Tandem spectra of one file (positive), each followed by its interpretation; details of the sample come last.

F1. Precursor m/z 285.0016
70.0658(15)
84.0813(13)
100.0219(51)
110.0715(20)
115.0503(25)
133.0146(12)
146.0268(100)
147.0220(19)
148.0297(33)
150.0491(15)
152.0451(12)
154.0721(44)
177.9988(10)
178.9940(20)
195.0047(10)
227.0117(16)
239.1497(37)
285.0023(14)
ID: Fragments with one fitting formula: 152.0451 C6H6N3O2+, 115.0503 C4H7N2O2+, 84.0813 C5H10N+, 70.0658 C4H8N+. Formula: undetermined. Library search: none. The spectrum may be mixed. RT 498 s. Energy setting: 30.

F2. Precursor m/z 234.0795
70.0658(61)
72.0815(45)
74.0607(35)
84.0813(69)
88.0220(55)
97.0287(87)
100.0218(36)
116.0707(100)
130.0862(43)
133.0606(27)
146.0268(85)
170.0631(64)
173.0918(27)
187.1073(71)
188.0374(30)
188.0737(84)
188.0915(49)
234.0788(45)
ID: Tentative composition C9H16NO4S+. The spectrum may be mixed. RT 498 s. Energy setting: 30.
Possible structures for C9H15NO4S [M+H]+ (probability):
- 0.13 CCOC(=O)C(CSC(C)=O)NC(C)=O
- 0.87 other
Assigned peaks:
- 70.0658: C4H8N+ loss of C5H8O4S
- 72.0815: C4H10N+ loss of C5H6O4S
- 74.0607: C3H8NO+ loss of C6H8O3S
- 84.0813: C5H10N+ loss of C4H6O4S
- 88.0220: C3H6NS+ loss of C6H10O4
- 97.0287: C5H5O2+ loss of C4H11NO2S
- 100.0218: C4H6NS+ loss of C5H10O4
- 116.0707: C5H10NO2+ loss of C4H6O2S
- 130.0862: C6H12NO2+ loss of C3H4O2S
- 146.0268: C5H8NO2S+ loss of C4H8O2
- 170.0631: C8H12NOS+ loss of CH2O2 + H2O
- 188.0374: C7H10NO3S+ loss of C2H6O
- 188.0737: C8H14NO2S+ loss of CH2O2
- 188.0915: C8H14NO4+ loss of CH2S
- 234.0788: C9H16NO4S+ precursor

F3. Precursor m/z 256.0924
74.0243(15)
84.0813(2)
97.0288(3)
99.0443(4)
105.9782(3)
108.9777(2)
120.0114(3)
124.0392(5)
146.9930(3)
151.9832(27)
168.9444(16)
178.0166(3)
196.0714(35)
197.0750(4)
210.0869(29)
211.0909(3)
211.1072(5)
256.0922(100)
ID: Losses from the precursor: CH2O2 to 210.0869, C2H4O2 to 196.0714. Fragments with one fitting formula: 99.0443 C5H7O2+, 97.0288 C5H5O2+, 84.0813 C5H10N+, 74.0243 C2H4NO2+. Formula: undetermined. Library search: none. RT 499 s. Energy setting: 30.

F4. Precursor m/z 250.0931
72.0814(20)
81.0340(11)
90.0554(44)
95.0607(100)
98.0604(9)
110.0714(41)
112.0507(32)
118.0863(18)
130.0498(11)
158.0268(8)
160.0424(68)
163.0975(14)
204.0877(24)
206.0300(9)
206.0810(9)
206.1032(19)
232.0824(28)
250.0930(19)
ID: Losses from the precursor: H2O to 232.0824, CO2 to 206.1032, CH2O2 to 204.0877. Fragments with one fitting formula: 130.0498 C5H8NO3+, 118.0863 C5H12NO2+, 98.0604 C5H8NO+, 95.0607 C5H7N2+, 90.0554 C3H8NO2+, 81.0340 C5H5O+, 72.0814 C4H10N+. Formula: undetermined. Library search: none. RT 500 s. Energy setting: 30.

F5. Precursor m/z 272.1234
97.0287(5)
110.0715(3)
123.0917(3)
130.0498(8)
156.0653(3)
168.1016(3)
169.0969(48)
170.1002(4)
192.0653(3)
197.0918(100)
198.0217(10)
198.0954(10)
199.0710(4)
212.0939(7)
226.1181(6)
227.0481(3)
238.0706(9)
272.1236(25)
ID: Losses from the precursor: C2H5NO2 to 197.0918. Ranked ion formulas (unconfirmed): C11H18N3O5+, score 0.89. If right, neutral C11H17N3O5, [M+H]+. If C11H18N3O5+: assigned ions: 226.1181 C10H16N3O3+, 199.0710 C8H11N2O4+, 197.0918 C9H13N2O3+, 169.0969 C8H13N2O2+, 130.0498 C5H8NO3+, 97.0287 C5H5O2+. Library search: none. RT 501 s. Energy setting: 30.

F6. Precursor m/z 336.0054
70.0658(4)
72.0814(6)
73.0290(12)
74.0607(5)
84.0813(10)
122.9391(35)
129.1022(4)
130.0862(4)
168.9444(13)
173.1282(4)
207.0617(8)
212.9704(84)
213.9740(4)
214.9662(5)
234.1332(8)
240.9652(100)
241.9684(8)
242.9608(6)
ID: Fragments with one fitting formula: 84.0813 C5H10N+, 73.0290 C3H5O2+, 72.0814 C4H10N+. Formula: undetermined. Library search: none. RT 501 s. Energy setting: 30.

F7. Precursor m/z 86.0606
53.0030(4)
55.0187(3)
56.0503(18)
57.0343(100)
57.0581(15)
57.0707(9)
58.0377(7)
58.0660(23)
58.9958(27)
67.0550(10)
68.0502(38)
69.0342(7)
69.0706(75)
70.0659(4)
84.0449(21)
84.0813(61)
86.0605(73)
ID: Losses from the precursor: H2O to 68.0502. Fragments with one fitting formula: 84.0449 C4H6NO+, 69.0342 C4H5O+, 68.0502 C4H6N+, 58.0660 C3H8N+, 57.0343 C3H5O+, 56.0503 C3H6N+. Formula: undetermined. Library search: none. The spectrum may be mixed. RT 501 s. Energy setting: 30.

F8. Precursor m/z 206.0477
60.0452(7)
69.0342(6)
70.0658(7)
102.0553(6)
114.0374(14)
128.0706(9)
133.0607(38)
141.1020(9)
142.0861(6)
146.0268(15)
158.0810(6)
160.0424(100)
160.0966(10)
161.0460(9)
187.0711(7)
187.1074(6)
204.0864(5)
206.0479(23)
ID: C7H12NO4S+; most likely C7H11NO4S as [M+H]+. No structure assigned. RT 501 s. Energy setting: 30.
Assigned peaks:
- 60.0452: C2H6NO+ loss of C5H6O3S
- 69.0342: C4H5O+ loss of C3H7NO3S
- 70.0658: C4H8N+ loss of C3H4O4S
- 102.0553: C4H8NO2+ loss of C3H4O2S
- 114.0374: C5H8NS+ loss of C2H4O4
- 128.0706: C6H10NO2+ loss of CH2O2S
- 142.0861: C7H12NO2+ loss of O2S
- 146.0268: C5H8NO2S+ loss of C2H4O2
- 158.0810: C7H12NO3+ loss of OS
- 160.0424: C6H10NO2S+ loss of CH2O2
- 206.0479: C7H12NO4S+ precursor

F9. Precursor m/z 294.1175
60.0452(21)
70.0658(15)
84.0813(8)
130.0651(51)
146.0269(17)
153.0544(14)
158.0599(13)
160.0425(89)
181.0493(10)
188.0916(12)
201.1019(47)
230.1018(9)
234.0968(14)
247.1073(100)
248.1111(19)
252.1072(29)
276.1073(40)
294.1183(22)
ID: Losses from the precursor: H2O to 276.1073, C2H2O to 252.1072, C2H4O2 to 234.0968. Fragments with one fitting formula: 130.0651 C9H8N+, 84.0813 C5H10N+, 70.0658 C4H8N+, 60.0452 C2H6NO+. Formula: undetermined. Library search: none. RT 502 s. Energy setting: 30.

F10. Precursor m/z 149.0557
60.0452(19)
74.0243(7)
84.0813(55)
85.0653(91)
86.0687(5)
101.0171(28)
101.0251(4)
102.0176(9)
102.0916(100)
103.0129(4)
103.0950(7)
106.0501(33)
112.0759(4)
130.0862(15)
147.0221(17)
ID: Losses from the precursor: HNCO to 106.0501. Fragments with one fitting formula: 106.0501 C3H8NO3+, 74.0243 C2H4NO2+, 60.0452 C2H6NO+. Formula: undetermined. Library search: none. The spectrum may be mixed. RT 502 s. Energy setting: 30.

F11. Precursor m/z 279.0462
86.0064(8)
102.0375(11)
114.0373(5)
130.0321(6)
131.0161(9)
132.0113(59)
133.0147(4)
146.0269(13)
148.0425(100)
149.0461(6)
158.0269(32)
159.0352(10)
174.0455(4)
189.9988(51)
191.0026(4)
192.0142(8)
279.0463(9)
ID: C9H15N2O4S2+; most likely C9H14N2O4S2 as [M+H]+. No structure assigned. RT 503 s. Energy setting: 30.
Possible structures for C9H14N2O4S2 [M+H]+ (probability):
- 0.15 O=C(O)C1CSC(CC2NC(C(=O)O)CS2)N1 (in silico)
- 0.85 other
Assigned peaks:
- 86.0064: C3H4NS+ loss of C6H11NO4S
- 102.0375: C4H8NS+ loss of C5H7NO4S
- 114.0373: C5H8NS+ loss of C4H7NO4S
- 130.0321: C5H8NOS+ loss of C4H7NO3S
- 131.0161: C5H7O2S+ loss of C4H8N2O2S
- 132.0113: C4H6NO2S+ loss of C5H9NO2S
- 146.0269: C5H8NO2S+ loss of C4H7NO2S
- 148.0425: C5H10NO2S+ loss of C4H5NO2S
- 158.0269: C6H8NO2S+ loss of C3H7NO2S
- 189.9988: C6H8NO2S2+ loss of C3H7NO2
- 192.0142: C6H10NO2S2+ loss of C3H5NO2
- 279.0463: C9H15N2O4S2+ precursor

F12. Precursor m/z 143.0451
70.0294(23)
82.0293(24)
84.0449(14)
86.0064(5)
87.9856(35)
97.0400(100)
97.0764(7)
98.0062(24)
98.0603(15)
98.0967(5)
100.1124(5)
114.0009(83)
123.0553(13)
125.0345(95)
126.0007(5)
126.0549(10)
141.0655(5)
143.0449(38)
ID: C5H7N2O3+; most likely C5H6N2O3 as [M+H]+. No structure assigned. RT 505 s. Energy setting: 30.
Assigned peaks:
- 70.0294: C3H4NO+ loss of C2H3NO2
- 82.0293: C4H4NO+ loss of CH3NO2
- 84.0449: C4H6NO+ loss of CHNO2
- 97.0400: C4H5N2O+ loss of CH2O2
- 125.0345: C5H5N2O2+ loss of H2O
- 143.0449: C5H7N2O3+ precursor

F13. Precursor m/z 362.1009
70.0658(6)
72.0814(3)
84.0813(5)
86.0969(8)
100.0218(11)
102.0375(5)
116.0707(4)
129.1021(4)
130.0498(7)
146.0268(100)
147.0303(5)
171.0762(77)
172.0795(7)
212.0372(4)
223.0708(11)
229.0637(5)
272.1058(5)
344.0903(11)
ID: C13H20N3O7S+; most likely C13H19N3O7S as [M+H]+. No structure assigned. RT 505 s. Energy setting: 30.
Assigned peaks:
- 70.0658: C4H8N+
- 84.0813: C5H10N+
- 86.0969: C5H12N+
- 100.0218: C4H6NS+
- 102.0375: C4H8NS+
- 130.0498: C5H8NO3+
- 146.0268: C5H8NO2S+
- 171.0762: C7H11N2O3+ loss of C6H9NO4S
- 223.0708: C10H11N2O4+ loss of C3H9NO3S
- 229.0637: C9H13N2O3S+ loss of C4H7NO4
- 272.1058: C11H18N3O3S+ loss of C2H2O4
- 344.0903: C13H18N3O6S+ loss of H2O

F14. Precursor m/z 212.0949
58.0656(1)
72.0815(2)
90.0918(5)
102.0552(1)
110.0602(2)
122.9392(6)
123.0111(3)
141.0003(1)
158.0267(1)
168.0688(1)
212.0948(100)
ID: The ion is C7H18NO4S+. RT 506 s. Energy setting: 30.
Possible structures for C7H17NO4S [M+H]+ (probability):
- 0.18 C[N+](C)(CCO)CCCS(=O)(=O)[O-]
- 0.82 other
Assigned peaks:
- 58.0656: C3H8N+ loss of C4H10O4S
- 72.0815: C4H10N+ loss of C3H8O4S
- 90.0918: C4H12NO+ loss of C3H6O3S
- 102.0552: C4H8NO2+ loss of C3H10O2S
- 110.0602: C6H8NO+ loss of CH10O3S
- 123.0111: C3H7O3S+ loss of C4H11NO
- 168.0688: C5H14NO3S+ loss of C2H4O
- 212.0948: C7H18NO4S+ precursor

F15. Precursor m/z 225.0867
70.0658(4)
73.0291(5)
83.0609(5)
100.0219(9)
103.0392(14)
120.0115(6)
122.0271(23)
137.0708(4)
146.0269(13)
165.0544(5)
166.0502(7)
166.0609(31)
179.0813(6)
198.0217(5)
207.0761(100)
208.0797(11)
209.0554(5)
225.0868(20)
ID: Tentative composition C10H13N2O4+. RT 506 s. Energy setting: 30.
Assigned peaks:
- 70.0658: C4H8N+ loss of C6H5NO4
- 73.0291: C3H5O2+ loss of C7H8N2O2
- 83.0609: C4H7N2+ loss of C6H6O4
- 103.0392: C4H7O3+ loss of C6H6N2O
- 137.0708: C7H9N2O+ loss of C3H4O3
- 165.0544: C9H9O3+ loss of CH4N2O
- 166.0502: C8H8NO3+ loss of C2H5NO
- 179.0813: C9H11N2O2+ loss of CH2O2
- 207.0761: C10H11N2O3+ loss of H2O
- 209.0554: C9H9N2O4+ loss of CH4
- 225.0868: C10H13N2O4+ precursor

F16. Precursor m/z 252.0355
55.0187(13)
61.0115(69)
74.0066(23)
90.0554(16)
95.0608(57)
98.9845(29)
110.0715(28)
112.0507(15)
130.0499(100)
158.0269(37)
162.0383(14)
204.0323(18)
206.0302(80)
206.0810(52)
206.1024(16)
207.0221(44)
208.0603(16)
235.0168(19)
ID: C8H14NO4S2+; most likely C8H13NO4S2 as [M+H]+. No structure assigned. RT 507 s. Energy setting: 30.
Assigned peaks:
- 55.0187: C3H3O+ loss of C5H11NO3S2
- 61.0115: C2H5S+ loss of C6H9NO4S
- 74.0066: C2H4NS+ loss of C6H10O4S
- 90.0554: C3H8NO2+ loss of C5H6O2S2
- 130.0499: C5H8NO3+ loss of C3H6OS2
- 158.0269: C6H8NO2S+ loss of C2H6O2S
- 204.0323: C7H10NO4S+ loss of CH4S
- 206.0302: C7H12NO2S2+ loss of CH2O2

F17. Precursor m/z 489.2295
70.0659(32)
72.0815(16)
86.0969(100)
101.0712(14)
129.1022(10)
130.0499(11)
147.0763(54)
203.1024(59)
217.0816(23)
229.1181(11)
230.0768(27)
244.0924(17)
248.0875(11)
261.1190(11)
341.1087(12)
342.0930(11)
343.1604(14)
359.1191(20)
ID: C19H33N6O9+; most likely C19H32N6O9 as [M+H]+. No structure assigned. RT 507 s. Energy setting: 30.
Assigned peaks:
- 70.0659: C4H8N+
- 72.0815: C4H10N+
- 86.0969: C5H12N+
- 101.0712: C4H9N2O+
- 129.1022: C6H13N2O+
- 130.0499: C5H8NO3+
- 147.0763: C5H11N2O3+
- 203.1024: C8H15N2O4+
- 217.0816: C8H13N2O5+
- 229.1181: C10H17N2O4+
- 230.0768: C8H12N3O5+
- 244.0924: C9H14N3O5+
- 248.0875: C8H14N3O6+
- 261.1190: C9H17N4O5+
- 341.1087: C13H17N4O7+ loss of C6H16N2O2
- 342.0930: C13H16N3O8+ loss of C6H17N3O
- 343.1604: C14H23N4O6+ loss of C5H10N2O3
- 359.1191: C13H19N4O8+ loss of C6H14N2O

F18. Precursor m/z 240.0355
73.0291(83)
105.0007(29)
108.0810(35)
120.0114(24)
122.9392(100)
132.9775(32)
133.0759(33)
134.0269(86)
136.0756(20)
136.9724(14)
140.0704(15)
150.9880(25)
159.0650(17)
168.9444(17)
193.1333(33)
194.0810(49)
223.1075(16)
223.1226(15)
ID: Formula: undetermined. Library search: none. The spectrum may be mixed. RT 508 s. Energy setting: 30.

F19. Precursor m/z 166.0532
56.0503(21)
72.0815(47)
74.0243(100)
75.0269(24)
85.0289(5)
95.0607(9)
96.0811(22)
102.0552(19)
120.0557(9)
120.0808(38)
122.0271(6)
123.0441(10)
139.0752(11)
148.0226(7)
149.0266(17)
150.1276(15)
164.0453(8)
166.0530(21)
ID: Tentatively Methionine sulfoxide, C[S+]([O-])CCC(N)C(=O)O (C5H11NO3S, [M+H]+). A better scan would help confirm this. RT 510 s. Energy setting: 30.
Possible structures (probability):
- 0.57 Methionine sulfoxide, C[S+]([O-])CCC(N)C(=O)O as [M+H]+
- 0.10 2-amino-4-[hydroxy(methyl)sulfonio]butanoate, C[S+](O)CCC(N)C(=O)O as [M]+
- 0.33 other
Assigned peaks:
- 56.0503: C3H6N+ loss of C2H6O3S
- 72.0815: C4H10N+ loss of CH2O3S
- 74.0243: C2H4NO2+ loss of C3H8OS
- 85.0289: C4H5O2+ loss of CH7NOS
- 102.0552: C4H8NO2+ loss of CH4OS
- 122.0271: C3H8NO2S+ loss of C2H4O
- 149.0266: C5H9O3S+ loss of NH3
- 166.0530: C5H12NO3S+ precursor

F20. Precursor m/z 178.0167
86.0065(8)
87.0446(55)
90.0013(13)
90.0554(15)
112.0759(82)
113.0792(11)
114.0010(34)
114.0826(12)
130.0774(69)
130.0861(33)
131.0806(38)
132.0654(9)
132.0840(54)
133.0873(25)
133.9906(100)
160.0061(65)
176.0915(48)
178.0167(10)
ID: C5H8NO4S+; most likely C5H7NO4S as [M+H]+. No structure assigned. Much of the strong signal is not assigned to this ion. RT 510 s. Energy setting: 30.

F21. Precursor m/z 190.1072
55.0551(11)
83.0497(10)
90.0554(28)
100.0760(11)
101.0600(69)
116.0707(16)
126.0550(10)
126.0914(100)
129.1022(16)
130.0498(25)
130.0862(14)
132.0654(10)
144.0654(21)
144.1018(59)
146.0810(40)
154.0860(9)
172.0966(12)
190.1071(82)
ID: The ion is C8H16NO4+. A better scan would help confirm this. RT 510 s. Energy setting: 30.
Assigned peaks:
- 55.0551: C4H7+ loss of C4H9NO4
- 83.0497: C5H7O+ loss of C3H9NO3
- 90.0554: C3H8NO2+ loss of C5H8O2
- 100.0760: C5H10NO+ loss of C3H6O3
- 101.0600: C5H9O2+ loss of C3H7NO2
- 116.0707: C5H10NO2+ loss of C3H6O2
- 126.0550: C6H8NO2+ loss of C2H8O2
- 126.0914: C7H12NO+ loss of CH2O2 + H2O
- 130.0498: C5H8NO3+ loss of C3H8O
- 130.0862: C6H12NO2+ loss of C2H4O2
- 132.0654: C5H10NO3+ loss of C3H6O
- 144.0654: C6H10NO3+ loss of C2H6O
- 144.1018: C7H14NO2+ loss of CH2O2
- 146.0810: C6H12NO3+ loss of C2H4O
- 154.0860: C8H12NO2+ loss of 2 H2O
- 172.0966: C8H14NO3+ loss of H2O
- 190.1071: C8H16NO4+ precursor

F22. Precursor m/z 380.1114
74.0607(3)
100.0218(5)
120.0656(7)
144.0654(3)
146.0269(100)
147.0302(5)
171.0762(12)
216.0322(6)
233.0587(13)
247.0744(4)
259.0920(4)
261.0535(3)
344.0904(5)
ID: C13H22N3O8S+; most likely C13H21N3O8S as [M+H]+. No structure assigned. RT 512 s. Energy setting: 30.
Assigned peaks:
- 100.0218: C4H6NS+
- 120.0656: C4H10NO3+
- 146.0269: C5H8NO2S+
- 171.0762: C7H11N2O3+
- 216.0322: C8H10NO4S+ loss of C5H12N2O4
- 233.0587: C8H13N2O4S+ loss of C5H9NO4
- 259.0920: C10H15N2O6+ loss of C3H7NO2S
- 344.0904: C13H18N3O6S+ loss of 2 H2O

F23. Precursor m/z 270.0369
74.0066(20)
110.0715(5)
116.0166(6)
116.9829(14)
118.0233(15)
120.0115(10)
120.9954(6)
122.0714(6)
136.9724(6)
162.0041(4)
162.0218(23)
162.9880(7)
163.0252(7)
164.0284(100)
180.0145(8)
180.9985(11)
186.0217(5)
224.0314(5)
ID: Fragments with one fitting formula: 122.0714 C6H8N3+. Ranked ion formulas (unconfirmed): C10H12N3O2S2+, score 0.49. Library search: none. RT 513 s. Energy setting: 30.

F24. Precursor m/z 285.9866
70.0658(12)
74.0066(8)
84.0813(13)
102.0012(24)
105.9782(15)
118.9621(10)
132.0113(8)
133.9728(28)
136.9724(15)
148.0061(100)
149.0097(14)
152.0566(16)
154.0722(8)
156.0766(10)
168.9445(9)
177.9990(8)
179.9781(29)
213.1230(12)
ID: Fragments with one fitting formula: 84.0813 C5H10N+, 70.0658 C4H8N+. Formula: undetermined. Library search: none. RT 514 s. Energy setting: 30.

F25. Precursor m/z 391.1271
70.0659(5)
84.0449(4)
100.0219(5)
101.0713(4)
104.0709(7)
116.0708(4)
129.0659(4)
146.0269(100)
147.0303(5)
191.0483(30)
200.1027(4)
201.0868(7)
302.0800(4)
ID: Tentative composition C14H23N4O7S+. RT 514 s. Energy setting: 30.
Assigned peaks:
- 70.0659: C4H8N+
- 84.0449: C4H6NO+
- 100.0219: C4H6NS+
- 101.0713: C4H9N2O+
- 104.0709: C4H10NO2+
- 116.0708: C5H10NO2+
- 129.0659: C5H9N2O2+
- 146.0269: C5H8NO2S+
- 191.0483: C6H11N2O3S+
- 201.0868: C8H13N2O4+ loss of C6H10N2O3S
- 302.0800: C11H16N3O5S+ loss of C3H7NO2

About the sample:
Organism: Mus musculus gut microbiota
Instrument: Thermo Q Exactive Orbitrap
Study design: Fecal microbiota from mice were cultured anaerobically with 13C-labelled inulin or 13C-cellulose to trace fiber-derived metabolites. The design pairs each mouse sample across the two fibers, and the culture medium was analysed by stable isotope-resolved metabolomics.
Sample metadata: time: 24 h; material: culture medium of fecal microbiota; method: HILIC positive mode; treatment: 13C-cellulose; dose: 4 g/L
Title: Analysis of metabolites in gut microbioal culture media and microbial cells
